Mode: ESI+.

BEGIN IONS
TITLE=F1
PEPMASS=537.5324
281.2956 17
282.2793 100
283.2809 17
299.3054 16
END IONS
[M+H]+ of C34H68N2O2; a weak lead is N-[2-(hexadecanoylamino)ethyl]hexadecanamide, CCCCCCCCCCCCCCCC(=O)NCCNC(=O)CCCCCCCCCCCCCCC or something close to it. Likely class: Fatty Acyls. Estimated probability 0.68. Retention 10.8 min.
Ranked candidates for C34H68N2O2 [M+H]+: 68% N-[2-(hexadecanoylamino)ethyl]hexadecanamide, CCCCCCCCCCCCCCCC(=O)NCCNC(=O)CCCCCCCCCCCCCCC; 32% not listed
Peak assignments: 281.2956 = C18H37N2+; 282.2793 = C18H36NO+; 299.3054 = C18H39N2O+

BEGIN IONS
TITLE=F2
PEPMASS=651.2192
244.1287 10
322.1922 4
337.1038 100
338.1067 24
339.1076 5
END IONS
Tentative composition C36H36NaO10+. Estimated probability 0.57. Retention 8.0 min.
Peak assignments: 337.1038 = C18H18NaO5+

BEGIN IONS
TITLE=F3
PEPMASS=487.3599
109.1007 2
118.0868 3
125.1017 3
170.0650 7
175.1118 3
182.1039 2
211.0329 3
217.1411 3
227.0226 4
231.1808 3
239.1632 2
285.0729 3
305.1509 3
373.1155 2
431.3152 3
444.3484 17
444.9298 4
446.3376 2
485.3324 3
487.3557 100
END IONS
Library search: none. No formula scored well. Fragments with one fitting formula: 118.0868 C5H12NO2+, 109.1007 C8H13+. Retention 9.6 min.

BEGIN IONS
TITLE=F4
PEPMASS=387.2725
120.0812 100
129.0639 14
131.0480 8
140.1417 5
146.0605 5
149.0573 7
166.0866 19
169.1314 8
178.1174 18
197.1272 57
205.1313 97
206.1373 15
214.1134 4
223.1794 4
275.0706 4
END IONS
Composition C20H36N4NaO2+; not identified further. This scan alone may not settle the call. Estimated probability 0.95. Retention 6.1 min.
Peak assignments: 120.0812 = C8H10N+; 129.0639 = C3H10N2NaO2+; 146.0605 = C9H8NO+; 149.0573 = C7H10NaO2+; 166.0866 = C9H12NO2+; 169.1314 = C7H18N2NaO+; 197.1272 = C8H18N2NaO2+; 205.1313 = C10H18N2NaO+

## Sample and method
Species: Staphylococcus aureus
Acquired on: maXis
Material: culture XAD16 extract
Strain: JE2
Extract: methanol-water (4:1)
Treatment: monoculture
Setting: anaerobic
Medium: BHI with XAD16
Method: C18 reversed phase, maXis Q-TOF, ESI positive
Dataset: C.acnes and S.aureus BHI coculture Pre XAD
